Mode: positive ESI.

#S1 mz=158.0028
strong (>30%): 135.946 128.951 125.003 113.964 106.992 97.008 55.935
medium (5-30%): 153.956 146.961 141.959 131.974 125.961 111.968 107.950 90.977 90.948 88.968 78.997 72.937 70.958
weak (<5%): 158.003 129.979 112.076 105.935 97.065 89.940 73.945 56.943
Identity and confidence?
Probably not a sample metabolite as such: iron adduct ion, FeC5H10O2+. This scan alone may not settle the call. Estimated probability 0.95. Retention 124 s.

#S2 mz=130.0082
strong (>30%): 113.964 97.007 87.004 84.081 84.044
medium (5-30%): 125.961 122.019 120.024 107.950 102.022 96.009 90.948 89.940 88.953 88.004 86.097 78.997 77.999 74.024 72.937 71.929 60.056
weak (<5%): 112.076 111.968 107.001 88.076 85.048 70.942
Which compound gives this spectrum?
Not annotated. Retention 127 s.

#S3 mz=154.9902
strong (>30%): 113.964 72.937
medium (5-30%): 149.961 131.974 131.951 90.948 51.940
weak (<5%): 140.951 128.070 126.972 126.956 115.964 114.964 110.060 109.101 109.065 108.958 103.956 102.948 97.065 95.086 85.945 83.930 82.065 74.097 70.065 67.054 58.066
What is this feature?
Reads as inorganic or metal-containing ion. Estimated probability 0.80. Retention 129 s.

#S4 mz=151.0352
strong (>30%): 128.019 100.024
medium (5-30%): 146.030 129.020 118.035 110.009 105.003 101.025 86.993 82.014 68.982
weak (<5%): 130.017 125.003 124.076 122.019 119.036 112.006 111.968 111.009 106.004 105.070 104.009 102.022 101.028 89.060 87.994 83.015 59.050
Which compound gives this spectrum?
Probably not a sample metabolite as such: magnesium adduct ion, MgC5H7N2O2+. Estimated probability 0.79. Retention 130 s.

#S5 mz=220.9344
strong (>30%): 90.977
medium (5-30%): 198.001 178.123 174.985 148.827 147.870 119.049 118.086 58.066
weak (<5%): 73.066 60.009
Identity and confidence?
Reads as inorganic or metal-containing ion. This scan alone may not settle the call. Estimated probability 0.78. Retention 131 s.

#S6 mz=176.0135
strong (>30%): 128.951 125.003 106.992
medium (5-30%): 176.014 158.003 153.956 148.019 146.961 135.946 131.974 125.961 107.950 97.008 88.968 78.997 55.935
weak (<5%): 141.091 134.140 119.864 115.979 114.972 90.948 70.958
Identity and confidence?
Reads as inorganic or metal-containing ion. This scan alone may not settle the call. Estimated probability 0.78. Retention 133 s.

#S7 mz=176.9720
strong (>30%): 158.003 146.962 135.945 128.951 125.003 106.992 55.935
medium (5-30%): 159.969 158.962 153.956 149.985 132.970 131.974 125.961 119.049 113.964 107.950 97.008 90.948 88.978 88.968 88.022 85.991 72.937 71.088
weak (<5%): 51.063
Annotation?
Reads as inorganic or metal-containing ion. Estimated probability 0.80. Retention 134 s.

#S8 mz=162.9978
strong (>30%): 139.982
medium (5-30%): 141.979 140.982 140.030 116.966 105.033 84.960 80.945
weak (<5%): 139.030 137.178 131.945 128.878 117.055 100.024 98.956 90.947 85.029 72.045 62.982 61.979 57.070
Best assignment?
Reads as inorganic or metal-containing ion. Estimated probability 0.80. Retention 134 s.

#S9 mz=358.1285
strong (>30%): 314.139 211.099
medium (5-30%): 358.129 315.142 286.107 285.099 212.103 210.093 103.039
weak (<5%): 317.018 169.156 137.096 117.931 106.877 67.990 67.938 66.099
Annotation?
Neutral losses: CO2 to 314.139. Fragments with one fitting formula: 103.039 C4H7O3+. Retention 135 s.

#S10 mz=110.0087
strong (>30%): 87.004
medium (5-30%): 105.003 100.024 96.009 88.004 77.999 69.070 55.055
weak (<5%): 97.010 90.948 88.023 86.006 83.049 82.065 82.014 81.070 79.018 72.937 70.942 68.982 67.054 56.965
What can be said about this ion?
Probably not a sample metabolite as such: magnesium adduct ion, MgC3H4NO2+. This scan alone may not settle the call. Estimated probability 0.92. Retention 137 s.

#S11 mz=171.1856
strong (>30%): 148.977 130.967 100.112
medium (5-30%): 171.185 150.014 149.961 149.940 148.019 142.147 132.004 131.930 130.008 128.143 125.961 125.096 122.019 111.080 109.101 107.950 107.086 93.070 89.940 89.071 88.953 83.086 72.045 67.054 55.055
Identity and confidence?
C10H23N2+; most likely C10H22N2 as [M+H]+. No structure assigned. Much of the strong signal is not assigned to this ion. Retention 140 s.

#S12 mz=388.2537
strong (>30%): 133.086 [C6H13O3+ (*CCOCCOCCO)] 89.060 [C4H9O2+ (*CCOCCO)]
medium (5-30%): 371.227 [C16H35O9+ loss of NH3] 177.112 [C8H17O4+ (*CCOCCOCCOCCO)] 157.042 108.116 90.063 87.044 [C4H7O2+] 62.016
Annotation?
[M+NH4]+ of C16H34O9, probably Octaethylene glycol, OCCOCCOCCOCCOCCOCCOCCOCCO. Estimated probability 0.89. Retention 141 s.
Candidates for C16H34O9 [M+NH4]+, with the chance of each: Octaethylene glycol, OCCOCCOCCOCCOCCOCCOCCOCCO 0.89; not listed 0.11

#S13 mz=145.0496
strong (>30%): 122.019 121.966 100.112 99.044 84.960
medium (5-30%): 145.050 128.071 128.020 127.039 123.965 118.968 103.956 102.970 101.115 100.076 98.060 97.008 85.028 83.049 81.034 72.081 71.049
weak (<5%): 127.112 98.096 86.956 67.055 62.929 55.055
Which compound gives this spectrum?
The ion is C6H9O4+. Much of the strong signal is not assigned to this ion. Retention 141 s.

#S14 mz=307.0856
strong (>30%): 307.086 [precursor] 204.044 [C6H10N3O3S+] 124.087 [C6H10N3+ (*Nc1nc(C)cc(C)n1)]
medium (5-30%): 241.109 [C13H13N4O+ loss of H2O2S] 184.007 [C7H6NO3S+ (*S(=O)(=O)c1ccc(NC=O)cc1)] 148.051 [C7H6N3O+] 136.040 [C7H6NO2+] 125.091 123.079 [C6H9N3+•] 120.045 [C7H6NO+ (*c1ccc(NC=O)cc1)] 93.034 [C6H5O+]
weak (<5%): 289.030 193.885 140.023 138.856 136.166 101.007 90.977
Identity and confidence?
[M+H]+ of C13H14N4O3S, probably Cc1cc(C)nc(NS(=O)(=O)c2ccc(NC=O)cc2)n1. Likely class: Benzene and substituted derivatives. Estimated probability 0.71. Retention 142 s.
Candidates for C13H14N4O3S [M+H]+, with the chance of each: Cc1cc(C)nc(NS(=O)(=O)c2ccc(NC=O)cc2)n1 0.71; not listed 0.29

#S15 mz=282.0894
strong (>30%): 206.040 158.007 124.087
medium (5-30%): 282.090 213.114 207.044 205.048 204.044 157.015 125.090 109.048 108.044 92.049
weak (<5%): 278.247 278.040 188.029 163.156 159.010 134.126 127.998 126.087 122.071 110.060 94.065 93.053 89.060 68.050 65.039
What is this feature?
Fragments with one fitting formula: 124.087 C6H10N3+, 108.044 C6H6NO+, 92.049 C6H6N+. Retention 143 s.

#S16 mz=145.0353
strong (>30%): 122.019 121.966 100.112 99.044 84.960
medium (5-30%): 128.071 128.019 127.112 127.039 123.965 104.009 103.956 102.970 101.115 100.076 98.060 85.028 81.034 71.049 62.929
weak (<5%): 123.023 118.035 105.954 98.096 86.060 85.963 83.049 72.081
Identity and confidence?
Fragments with one fitting formula: 99.044 C5H7O2+, 85.028 C4H5O2+, 81.034 C5H5O+, 71.049 C4H7O+. Retention 143 s.

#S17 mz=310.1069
strong (>30%): 310.107 [precursor]
medium (5-30%): 283.082 282.075 [C16H12NO4+ loss of C2H4] 254.870 238.086 [C15H12NO2+ loss of C3H4O2] 164.920
weak (<5%): 288.231 282.063 259.174 210.055 [C13H8NO2+] 164.210 139.027 [C6H5NO3+•] 129.133 100.140
Annotation?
C18H16NO4+; most likely C18H15NO4 as [M+H]+. No structure assigned. This scan alone may not settle the call. Estimated probability 0.82. Retention 143 s.
Candidates for C18H15NO4 [M+H]+, with the chance of each: ethyl 4-(1,3-dioxo-4H-isoquinolin-2-yl)benzoate, CCOC(=O)c1ccc(N2C(=O)Cc3ccccc3C2=O)cc1 0.28; not listed 0.72

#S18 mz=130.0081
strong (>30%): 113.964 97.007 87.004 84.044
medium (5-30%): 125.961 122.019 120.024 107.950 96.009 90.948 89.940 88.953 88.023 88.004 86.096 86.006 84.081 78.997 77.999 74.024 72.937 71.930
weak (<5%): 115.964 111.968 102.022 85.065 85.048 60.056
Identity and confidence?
Not annotated. Retention 147 s.

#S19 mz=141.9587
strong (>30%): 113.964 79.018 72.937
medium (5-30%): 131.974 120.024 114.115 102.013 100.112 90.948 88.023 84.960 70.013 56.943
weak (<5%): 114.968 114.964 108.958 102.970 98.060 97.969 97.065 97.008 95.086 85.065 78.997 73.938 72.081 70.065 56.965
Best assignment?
Probably not a sample metabolite as such: iron adduct ion, FeC3H4NO2+. Estimated probability 0.97. Retention 148 s.
